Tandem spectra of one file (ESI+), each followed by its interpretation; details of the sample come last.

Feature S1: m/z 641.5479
strong (>30%): 115.0865 [C5H11N2O+] 641.5457 [C37H73N2O6+ (precursor)]
medium (5-30%): 116.0704 [C5H10NO2+] 70.0649 [C4H8N+] 352.2857 [C24H36N2+•] 133.0968 [C5H13N2O2+] 116.0887
weak (<5%): 351.3007 [C21H39N2O2+] 159.0764 [C6H11N2O3+] 333.2898 237.2223 353.2881 369.3102 97.1008 113.0706 83.0855
Result: Likely formula C37H72N2O6 ([M+H]+, ion C37H73N2O6+). Confidence 0.84. tR 21.5 min.

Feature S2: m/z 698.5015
strong (>30%): 119.0856 [C9H11+]
medium (5-30%): 681.4719 [C42H65O7+] 682.4769 120.0883
weak (<5%): 129.0548 [C6H9O3+] 135.0806 111.0443 91.0546 683.4799 547.3979
Result: Likely formula C42H64O7 ([M+NH4]+, ion C42H68NO7+). Confidence 0.72. tR 20.1 min.
Possible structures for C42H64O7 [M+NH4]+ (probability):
- CCCCCCCCCCCCCCCCCC(=O)OCC(O)C1OC(c2ccc(C)c(C)c2)OC2COC(c3ccc(C)c(C)c3)OC21 0.33
- not listed 0.67

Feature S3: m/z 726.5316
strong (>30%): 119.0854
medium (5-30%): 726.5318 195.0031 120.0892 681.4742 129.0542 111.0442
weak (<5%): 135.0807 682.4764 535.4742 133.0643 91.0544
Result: By mass alone: 129.0542 C6H9O3+, 119.0854 C9H11+, 111.0442 C6H7O2+. tR 20.1 min.

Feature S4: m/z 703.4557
strong (>30%): 703.4539 [C42H64NaO7+ (precursor)]
weak (<5%): 565.4872 535.4710 119.0859 [C9H11+] 239.2372 [C16H31O+] 109.1010 [C8H13+] 95.0852 [C7H11+] 120.0889 97.1015 [C7H13+] 85.1013 [C6H13+] 81.0700 [C6H9+]
Result: Ion formula probably C42H64NaO7+. This scan alone may not settle the call. Confidence 0.76. tR 20.2 min.

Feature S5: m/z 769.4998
strong (>30%): 195.0029 [C3H9NaO6P+] 769.4994 [C40H75NaO10P+ (precursor)]
weak (<5%): 196.0075 95.0855 [C7H11+] 176.9921 [C3H7NaO5P+]
Result: Likely formula C40H75O10P ([M+Na]+, ion C40H75NaO10P+). Confidence 0.87. tR 20.5 min.

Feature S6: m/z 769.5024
strong (>30%): 195.0028 [C3H9NaO6P+] 769.4984 [C40H75NaO10P+ (precursor)]
weak (<5%): 176.9934
Result: Likely formula C40H75O10P ([M+Na]+, ion C40H75NaO10P+). This scan alone may not settle the call. Confidence 0.72. tR 20.3 min.

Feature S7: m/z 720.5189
strong (>30%): 720.5181 [C38H75NO9P+ (precursor)] 579.4989 [C36H67O5+]
medium (5-30%): 313.2746 95.0854 [C7H11+] 580.5038 239.2366 [C16H31O+] 109.1012 [C8H13+] 81.0699 [C6H9+] 85.1017 [C6H13+] 83.0856 [C6H11+] 97.1012 [C7H13+] 341.2685 [C20H37O4+] 282.2795 [C18H36NO+] 123.1168 [C9H15+] 257.2468 [C16H33O2+] 155.0102 [C3H8O5P+] 137.1329 [C10H17+]
weak (<5%): 325.2758 135.1171 [C10H15+] 581.5023 314.2769 149.1318 [C11H17+] 99.1169 [C7H15+] 71.0854 [C5H11+] 240.2410 111.1172 [C8H15+] 251.2361 [C17H31O+] 121.1014 [C9H13+]
Result: Ion formula probably C38H75NO9P+. Confidence 0.57. tR 21.9 min.

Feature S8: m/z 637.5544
strong (>30%): 115.0863 [C5H11N2O+] 637.5505 [C38H73N2O5+ (precursor)]
medium (5-30%): 116.0703 [C5H10NO2+] 70.0652 [C4H8N+] 352.2848 [C21H38NO3+] 133.0965 [C5H13N2O2+] 351.2995 [C21H39N2O2+] 116.0893
weak (<5%): 369.3111 [C21H41N2O3+] 159.0755 97.0761 141.0651 83.0851 237.2205 333.2900 121.1005 113.0705
Result: Likely formula C38H72N2O5 ([M+H]+, ion C38H73N2O5+). Confidence 0.93. tR 22.0 min.
Possible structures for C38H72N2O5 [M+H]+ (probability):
- CCCCCCCCC=CCCCCCCCC(=O)OC(CCCCCCC)CCCCCCC(=O)NC(CCCN)C(=O)O 0.12
- CCCCCCC=CCCCCCCCC(=O)OC(CCCCCCCC)CCCCCCCC(=O)NC(CCCN)C(=O)O 0.04
- CCCCCCCCC=CCCCCCCCC(=O)OC(CCCCCCCCCCCC)CC(=O)NC(CCCN)C(=O)O (in silico) 0.04
- CCCCCCCCC=CCCCCCCCCCC(=O)OC(CCCCCC)CCCCCC(=O)NC(CCCN)C(=O)O 0.03
- not listed 0.77

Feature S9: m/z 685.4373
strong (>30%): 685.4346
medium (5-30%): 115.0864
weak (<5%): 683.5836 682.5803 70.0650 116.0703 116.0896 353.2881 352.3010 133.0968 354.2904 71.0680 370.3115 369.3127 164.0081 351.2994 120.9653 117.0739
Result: By mass alone: 133.0968 C5H13N2O2+, 116.0703 C5H10NO2+, 115.0864 C5H11N2O+, 70.0650 C4H8N+. Commonly read as 70.0650 (proline immonium), though other structures fit. tR 22.6 min.

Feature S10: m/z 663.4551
strong (>30%): 495.2659 [C30H40O4P+] 663.4534 [C42H64O4P+ (precursor)] 439.2037 [C26H32O4P+] 523.4713 115.0866
medium (5-30%): 496.2697 383.1411 [C22H24O4P+] 440.2074 524.4750 607.3906 [C38H56O4P+] 95.0855 [C7H11+] 551.3284 [C34H48O4P+] 85.1012 [C6H13+] 109.1008 [C8H13+] 211.2057 [C14H27O+] 81.0695 [C6H9+] 116.0705 71.0852 [C5H11+] 352.2845 608.3962 282.2793 239.2374 [C16H31O+] 70.0649 384.1451 123.1167 [C9H15+] 327.0769 [C18H16O4P+]
weak (<5%): 552.3309 97.1009 [C7H13+]
Result: Likely formula C42H63O4P ([M+H]+, ion C42H64O4P+). Confidence 0.79. tR 22.6 min.
Possible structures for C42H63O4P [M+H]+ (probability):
- Tris(2,4-di-tert-butylphenyl)phosphate, CC(C)(C)c1ccc(OP(=O)(Oc2ccc(C(C)(C)C)cc2C(C)(C)C)Oc2ccc(C(C)(C)C)cc2C(C)(C)C)c(C(C)(C)C)c1 0.21
- bis(2,3-ditert-butylphenyl) (4-octylphenyl) phosphate, CCCCCCCCc1ccc(OP(=O)(Oc2cccc(C(C)(C)C)c2C(C)(C)C)Oc2cccc(C(C)(C)C)c2C(C)(C)C)cc1 0.04
- not listed 0.75

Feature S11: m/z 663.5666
strong (>30%): 115.0866 [C5H11N2O+]
medium (5-30%): 116.0706 [C5H10NO2+] 70.0649 [C4H8N+] 352.2850 [C21H38NO3+] 663.5688 [C40H75N2O5+ (precursor)] 133.0970 [C5H13N2O2+] 351.3014 369.3116 [C21H41N2O3+]
weak (<5%): 159.0766 [C6H11N2O3+] 333.2903 [C21H37N2O+] 141.0660 237.2224 97.1012 97.0763 95.0848 254.2474 378.3010
Result: Likely formula C40H74N2O5 ([M+H]+, ion C40H75N2O5+). Confidence 0.95. tR 21.8 min.
Possible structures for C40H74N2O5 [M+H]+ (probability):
- CCCCCCCC=CCCCCCCCC(=O)OC(C=CCCCCCCCC)CCCCCCC(=O)NC(CCCN)C(=O)O 0.08
- CCCCCC=CCC=CCCCCCCCC(=O)OC(CCCCCCCC)CCCCCCCC(=O)NC(CCCN)C(=O)O 0.04
- CCCCCC=CCC=CCCCCCCCCCCCC(=O)OC(CCCCCC)CCCCCC(=O)NC(CCCN)C(=O)O 0.03
- not listed 0.85

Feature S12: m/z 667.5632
strong (>30%): 115.0866 [C5H11N2O+] 667.5623 [C39H75N2O6+ (precursor)]
medium (5-30%): 116.0707 [C5H10NO2+] 70.0650 [C4H8N+] 352.2861 [C24H36N2+•] 133.0973 [C5H13N2O2+] 351.3019 116.0891 369.3127 333.2913 159.0766 [C6H11N2O3+]
weak (<5%): 237.2226 353.2892 113.0711
Result: Likely formula C39H74N2O6 ([M+H]+, ion C39H75N2O6+). Confidence 0.88. tR 21.6 min.
Possible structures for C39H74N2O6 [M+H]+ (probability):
- CCCCCCC=CCCCCCCCC(O)CC(=O)OC(CCCCCCCCCCCCC)CC(=O)NC(CCCN)C(=O)O (in silico) 0.11
- not listed 0.89

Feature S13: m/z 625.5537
strong (>30%): 115.0865 [C5H11N2O+] 625.5510 [C37H73N2O5+ (precursor)]
medium (5-30%): 70.0650 [C4H8N+] 116.0705 [C5H10NO2+] 352.2843 [C21H38NO3+] 133.0978 [C5H13N2O2+] 623.5395 351.3005 [C21H39N2O2+] 116.0890
weak (<5%): 369.3122 333.2895 [C21H37N2O+] 159.0768 [C6H11N2O3+] 353.2881 237.2198 97.0764 121.1018 97.1008 83.0855 305.2976 141.0656
Result: [M+H]+ of C37H72N2O5; a weak lead is CCCCCCCCCCCCCCCC(=O)OC(CCCCCCCCCCCCC)CC(=O)NC(CCCN)C(=O)O or something close to it. Confidence 0.52. tR 22.1 min.
Possible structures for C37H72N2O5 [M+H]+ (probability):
- CCCCCCCCCCCCCCCC(=O)OC(CCCCCCCCCCCCC)CC(=O)NC(CCCN)C(=O)O 0.42
- CCCCCCCCCCCCCCCC(=O)OC(CCCCCCCC)CCCCCCC(=O)NC(CCCN)C(=O)O 0.04
- not listed 0.54

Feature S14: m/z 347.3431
strong (>30%): 347.3416 [C23H43N2+ (precursor)] 123.0914 [C7H11N2+]
weak (<5%): 124.0942 122.0839 136.0992 135.0912 [C8H11N2+] 149.1073
Result: [M]+ of C23H43N2; probably 1-hexadecyl-N,N-dimethylpyridin-1-ium-4-amine, CCCCCCCCCCCCCCCC[n+]1ccc(N(C)C)cc1 or a near isomer. Confidence 0.70. tR 20.5 min.
Possible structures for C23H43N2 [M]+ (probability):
- 1-hexadecyl-N,N-dimethylpyridin-1-ium-4-amine, CCCCCCCCCCCCCCCC[n+]1ccc(N(C)C)cc1 0.70
- not listed 0.30

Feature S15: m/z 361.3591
strong (>30%): 361.3571 [C24H45N2+ (precursor)] 123.0915 [C7H11N2+]
weak (<5%): 124.0941
Result: Likely formula C24H45N2 ([M]+, ion C24H45N2+). Confidence 0.89. tR 21.5 min.
Possible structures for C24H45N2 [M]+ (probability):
- CCCCCCCCCCCCCCCCC[n+]1ccc(N(C)C)cc1 (in silico) 0.20
- not listed 0.80

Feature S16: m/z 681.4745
strong (>30%): 119.0856 [C9H11+]
medium (5-30%): 681.4738 [C42H65O7+ (precursor)] 120.0889
weak (<5%): 91.0545 133.0652
Result: Ion formula probably C42H65O7+. Another ion of the same compound would help confirm this. Confidence 0.71. tR 20.1 min.

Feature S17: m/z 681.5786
strong (>30%): 115.0863 [C5H11N2O+] 681.5767 [C40H77N2O6+ (precursor)]
medium (5-30%): 116.0703 [C5H10NO2+] 352.2848 [C21H38NO3+] 70.0649 [C4H8N+] 351.3011 [C21H39N2O2+] 495.2658 133.0969 [C5H13N2O2+] 333.2896 [C21H37N2O+] 369.3117 [C21H41N2O3+] 663.4532 116.0886 159.0765 [C6H11N2O3+]
weak (<5%): 237.2214 353.2875 496.2690 439.2023 551.3286 664.4562 113.0705
Result: [M+H]+ of C40H76N2O6; a weak lead is CCCCCCCCCCCCCC(CC(=O)NC(CCCN)C(=O)O)OC(=O)CC(O)CCCCCCCC1CC1CCCCCC or something close to it. Class: Carboxylic acids and derivatives. Confidence 0.53. tR 22.5 min.
Possible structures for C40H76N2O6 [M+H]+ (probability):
- CCCCCCCCCCCCCC(CC(=O)NC(CCCN)C(=O)O)OC(=O)C(O)CCCCCCCCC1CC1CCCCCC 0.30
- CCCCCCCCCCCCCC(CC(=O)NC(CCCN)C(=O)O)OC(=O)CC(O)CCCCCCCC1CC1CCCCCC 0.30
- not listed 0.40

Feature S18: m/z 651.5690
strong (>30%): 115.0865 [C5H11N2O+] 651.5665 [C39H75N2O5+ (precursor)]
medium (5-30%): 70.0650 [C4H8N+] 116.0706 [C5H10NO2+] 352.2851 [C21H38NO3+] 133.0970 [C5H13N2O2+] 116.0891
weak (<5%): 351.3013 369.3118 159.0765 [C6H11N2O3+] 333.2891 237.2216 141.0660 83.0852 97.1012 353.2925 97.0757 378.3016
Result: [M+H]+ of C39H74N2O5; a weak lead is CCCCCCCCC=CCCCCCCCCCCCC(=O)OC(CCCCC)CCCCCC(=O)NC(CCCN)C(=O)O or something close to it. Confidence 0.52. tR 22.1 min.

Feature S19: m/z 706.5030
strong (>30%): 706.5023 [C37H73NO9P+ (precursor)] 535.4721 [C34H63O4+] 565.4830 [C35H65O5+] 95.0854 [C7H11+] 239.2375 [C16H31O+]
medium (5-30%): 109.1011 [C8H13+] 313.2753 [C22H35N+•] 83.0853 [C6H11+] 566.4877 85.1010 [C6H13+] 536.4752 123.1165 [C9H15+] 97.1012 [C7H13+] 71.0853 [C5H11+] 81.0696 [C6H9+] 282.2796 [C18H36NO+] 257.2473 [C16H33O2+] 137.1321 [C10H17+] 704.4550 135.1166 [C10H15+] 327.2533 [C19H35O4+] 111.1171 [C8H15+] 69.0704 [C5H9+] 121.1023 240.2407 325.2758 314.2782 67.0544 [C5H7+]
Result: [M+H]+ of C37H72NO9P; a weak lead is CCCCCCCCCCCCCCCC(=O)NCCOP(=O)(O)OCC(COC(=O)CCCCC)OC(=O)CCCCCCCCC or something close to it. Confidence 0.52. tR 20.0 min.

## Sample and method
Organism or sample type: Burkholderia
MS platform: impact
Extract: ethyl acetate
Genotype: hmgA variant
Strain: Burkholderia cenocepacia J2315
Medium: LB
Study: Burkholderia trimethoprim LB
